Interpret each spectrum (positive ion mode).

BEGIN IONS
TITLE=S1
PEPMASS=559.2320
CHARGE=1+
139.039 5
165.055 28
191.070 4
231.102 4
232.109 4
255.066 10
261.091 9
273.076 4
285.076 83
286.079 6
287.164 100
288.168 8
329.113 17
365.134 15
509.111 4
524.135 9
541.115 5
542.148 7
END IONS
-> Formula candidates: C25H39N2O10S+ (86% of fragment height). It comes off at 5.4 min.

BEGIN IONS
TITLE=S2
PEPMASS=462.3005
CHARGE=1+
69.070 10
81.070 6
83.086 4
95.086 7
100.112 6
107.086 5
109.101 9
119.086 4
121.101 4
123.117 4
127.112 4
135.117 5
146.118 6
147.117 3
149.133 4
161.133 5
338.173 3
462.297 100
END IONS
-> Formula candidates: C30H40NO3+ (96% of fragment height). Top candidate: [M+H]+ of C30H39NO3. Assuming C30H40NO3+: main product ions: 161.133 C12H17+, 149.133 C11H17+, 147.117 C11H15+, 146.118 C7H16NO2+, 135.117 C10H15+, 127.112 C8H15O+, 123.117 C9H15+, 121.101 C9H13+, 119.086 C9H11+, 109.101 C8H13+, 107.086 C8H11+, 100.112 C6H14N+, 95.086 C7H11+, 83.086 C6H11+, 81.070 C6H9+, 69.070 C5H9+. It comes off at 7.4 min.

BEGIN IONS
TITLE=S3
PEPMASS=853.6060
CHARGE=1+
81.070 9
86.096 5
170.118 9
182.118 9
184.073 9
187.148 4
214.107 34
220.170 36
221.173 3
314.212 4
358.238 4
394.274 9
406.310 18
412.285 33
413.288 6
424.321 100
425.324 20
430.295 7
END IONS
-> Low-mass fragments fit 170.118 C9H16NO2+, 86.096 C5H12N+, 81.070 C6H9+. It comes off at 8.5 min.

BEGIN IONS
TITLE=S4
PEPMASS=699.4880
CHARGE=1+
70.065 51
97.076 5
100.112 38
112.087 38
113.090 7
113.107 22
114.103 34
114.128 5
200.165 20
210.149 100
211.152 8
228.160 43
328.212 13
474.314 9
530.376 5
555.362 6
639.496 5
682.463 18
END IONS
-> Tentatively Enniatin A, CCC(C)C1C(=O)OC(C(C)C)C(=O)N(C)C(C(C)CC)C(=O)OC(C(C)C)C(=O)N(C)C(C(C)CC)C(=O)OC(C(C)C)C(=O)N1C or a related isomer (C36H63N3O9, [M+NH4]+). Class: Peptidomimetics. It comes off at 10.6 min.
Assigned peaks: 70.065: C4H8N+; 97.076: C5H9N2+; 100.112: C6H14N+; 112.087: C5H10N3+; 113.107: C6H13N2+; 114.103: C5H12N3+; 114.128: C7H16N+; 200.165: C11H22NO2+; 210.149: C12H20NO2+; 228.160: C12H22NO3+; 328.212: C17H30NO5+; 682.463: C36H64N3O9+ (NH3 lost)
Chance of each structure for C36H63N3O9 [M+NH4]+: 51% Enniatin A, CCC(C)C1C(=O)OC(C(C)C)C(=O)N(C)C(C(C)CC)C(=O)OC(C(C)C)C(=O)N(C)C(C(C)CC)C(=O)OC(C(C)C)C(=O)N1C; 4% Enniatin C, CC(C)CC1C(=O)OC(C(C)C)C(=O)N(C)C(CC(C)C)C(=O)OC(C(C)C)C(=O)N(C)C(CC(C)C)C(=O)OC(C(C)C)C(=O)N1C; 45% none of these

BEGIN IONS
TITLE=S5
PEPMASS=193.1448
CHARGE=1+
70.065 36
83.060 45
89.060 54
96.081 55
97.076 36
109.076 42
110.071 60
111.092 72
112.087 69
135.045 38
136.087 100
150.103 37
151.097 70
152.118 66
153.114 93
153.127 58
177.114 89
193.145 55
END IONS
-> Ion formula probably C10H17N4+. This spectrum alone may not be enough to confirm it. It comes off at 10.9 min.
Assigned peaks: 70.065: C4H8N+; 83.060: C4H7N2+; 96.081: C6H10N+ (C4H7N3 lost); 97.076: C5H9N2+ (C5H8N2 lost); 109.076: C6H9N2+ (C4H8N2 lost); 110.071: C5H8N3+ (C5H9N lost); 111.092: C6H11N2+ (C4H6N2 lost); 112.087: C5H10N3+ (C5H7N lost); 136.087: C7H10N3+ (C3H7N lost); 150.103: C8H12N3+ (C2H5N lost); 151.097: C7H11N4+ (C3H6 lost); 152.118: C8H14N3+ (C2H3N lost); 153.114: C7H13N4+ (C3H4 lost); 193.145: precursor

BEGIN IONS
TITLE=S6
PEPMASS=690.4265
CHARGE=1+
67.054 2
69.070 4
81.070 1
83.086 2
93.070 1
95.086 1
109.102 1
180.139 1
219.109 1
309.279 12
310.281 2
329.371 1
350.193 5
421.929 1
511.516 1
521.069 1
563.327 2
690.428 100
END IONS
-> Formula candidates: C31H64NO15+ (71% of fragment height). Low-mass fragments fit 109.102 C8H13+, 95.086 C7H11+, 93.070 C7H9+, 83.086 C6H11+, 81.070 C6H9+, 69.070 C5H9+, 67.054 C5H7+. It comes off at 11.6 min.

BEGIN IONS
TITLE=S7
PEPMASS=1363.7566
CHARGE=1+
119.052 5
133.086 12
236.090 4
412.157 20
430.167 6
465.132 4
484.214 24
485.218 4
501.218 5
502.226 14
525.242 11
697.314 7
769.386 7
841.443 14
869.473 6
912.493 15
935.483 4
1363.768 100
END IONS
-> Low-mass fragments fit 133.086 C6H13O3+. It comes off at 11.7 min.

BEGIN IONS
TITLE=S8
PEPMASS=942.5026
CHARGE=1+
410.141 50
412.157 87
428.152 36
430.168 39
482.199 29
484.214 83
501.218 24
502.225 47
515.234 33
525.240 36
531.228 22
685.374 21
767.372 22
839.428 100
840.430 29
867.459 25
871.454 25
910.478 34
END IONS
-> Precursor loses CH4O to 910.478. It comes off at 12.0 min.

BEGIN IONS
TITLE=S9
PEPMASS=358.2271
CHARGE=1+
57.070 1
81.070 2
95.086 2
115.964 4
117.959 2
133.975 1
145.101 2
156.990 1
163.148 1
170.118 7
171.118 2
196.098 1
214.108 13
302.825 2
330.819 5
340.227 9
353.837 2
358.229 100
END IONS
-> Low-mass fragments fit 170.118 C9H16NO2+, 163.148 C12H19+, 145.101 C11H13+, 95.086 C7H11+, 81.070 C6H9+, 57.070 C4H9+. It comes off at 12.1 min.

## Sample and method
MS platform: Q Exactive
Preparation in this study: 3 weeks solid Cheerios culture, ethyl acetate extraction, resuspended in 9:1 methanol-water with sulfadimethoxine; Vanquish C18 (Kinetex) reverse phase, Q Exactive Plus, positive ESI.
Sample: run type: pooled QC; method: C18 reverse phase, positive ESI, Q Exactive
Dataset: Chemical and Genetic Fungal Diversity
